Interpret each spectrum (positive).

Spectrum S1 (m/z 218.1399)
- M, 5-25%: 109.0762 [C6H9N2+]	110.0714 [C5H8N3+]	175.0975 [C9H11N4+]	95.0609 [C5H7N2+]	133.9594	201.1138 [C11H13N4+]	134.0713 [C7H8N3+]	148.9556	111.0918 [C6H11N2+]	163.0980 [C8H11N4+]	97.0765 [C5H9N2+]	160.0870 [C9H10N3+]	132.9607	159.0751	150.1031 [C8H12N3+]	149.0820 [C7H9N4+]	83.0607 [C4H7N2+]	122.0711 [C6H8N3+]	194.9613
- S, 25-60%: 177.1132	136.0872 [C7H10N3+]
- VS, >60%: 218.1404 [C11H16N5+ precursor]
Annotation?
Best ion formula, uncertain: C11H16N5+. Estimated probability 0.78. It comes off at 479 s.

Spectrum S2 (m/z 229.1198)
- M, 5-25%: 149.0822 [C7H9N4+]	106.0401 [C5H4N3+]	189.1006	122.0711 [C6H8N3+]	202.1085 [C10H12N5+]	81.0453 [C4H5N2+]	110.0714 [C5H8N3+]	120.0554 [C6H6N3+]	134.0709 [C7H8N3+]	147.0785	188.1061	175.0983 [C9H11N4+]	146.0708 [C8H8N3+]	148.0741	212.0932 [C11H10N5+]	67.0296 [C3H3N2+]	124.0508
- S, 25-60%: 188.0924 [C9H10N5+]	187.0977 [C10H11N4+]	161.0822 [C8H9N4+]
- VS, >60%: 229.1199 [C11H13N6+ precursor]	147.0667 [C7H7N4+]
Identity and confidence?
Best ion formula, uncertain: C11H13N6+. Estimated probability 0.57. It comes off at 479 s.

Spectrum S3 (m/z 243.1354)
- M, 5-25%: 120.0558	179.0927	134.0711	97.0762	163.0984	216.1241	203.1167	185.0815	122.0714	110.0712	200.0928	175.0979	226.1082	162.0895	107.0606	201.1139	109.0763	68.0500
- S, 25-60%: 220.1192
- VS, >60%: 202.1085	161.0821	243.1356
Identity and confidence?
Losses from the precursor: HCN to 216.1241, C6H10O4 to 97.0762. Small ions: 109.0763 C6H9N2+, 97.0762 C5H9N2+, 68.0500 C4H6N+. Formula: undetermined. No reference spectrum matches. It comes off at 479 s.

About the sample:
Mass spectrometer: LTQ Orbitrap
Preparation in this study: Pure compounds analysed on an LTQ Orbitrap in positive ionisation mode.
Run details: material: pure plant-derived natural compound; run type: standard; method: LTQ Orbitrap, positive mode
Study: MSMS-Chooser-[PF021361-STds]
